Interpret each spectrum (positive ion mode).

{"id": "S1", "precursor_mz": 287.1977, "mzs": [109.035, 127.039, 144.102, 145.111, 158.940, 181.999, 200.044, 237.040, 242.074, 245.094, 287.196], "intensities": [25, 182, 1000, 43, 20, 30, 30, 27, 28, 22, 220], "annotation": ["", "C6H7O3+ loss of C8H20N2O", "C7H14NO2+ loss of C7H13NO2", "", "", "", "", "", "", "", "precursor"]}
Ion formula probably C14H27N2O4+. This scan alone may not settle the call. It comes off at 0.3 min.

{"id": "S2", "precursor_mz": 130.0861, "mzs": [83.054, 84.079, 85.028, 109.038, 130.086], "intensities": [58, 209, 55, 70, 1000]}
Ion formula C6H12NO2+; adduct and structure open. It comes off at 0.3 min.

{"id": "S3", "precursor_mz": 148.0604, "mzs": [82.015, 84.043, 84.066, 85.044, 102.053, 117.000, 125.026, 130.052, 131.036, 136.041, 148.061], "intensities": [46, 795, 50, 28, 217, 28, 28, 522, 49, 46, 1000], "annotation": ["", "C4H6NO+ loss of CH2O2 + H2O", "", "", "C4H8NO2+ loss of CH2O2", "", "", "", "", "", "precursor"]}
Likely glutamic acid, NC(CCC(=O)O)C(=O)O (C5H9NO4, [M+H]+). This scan alone may not settle the call. It comes off at 0.3 min.
Candidates for C5H9NO4 [M+H]+, with the chance of each: glutamic acid, NC(CCC(=O)O)C(=O)O (86%); something else (14%)

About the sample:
Sample origin: Citrus medica
Instrument: maXis 4G
Preparation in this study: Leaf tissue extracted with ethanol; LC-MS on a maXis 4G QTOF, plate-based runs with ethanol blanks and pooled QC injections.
Sample: extract: ethanol; strain: Citron; material: leaf
Project: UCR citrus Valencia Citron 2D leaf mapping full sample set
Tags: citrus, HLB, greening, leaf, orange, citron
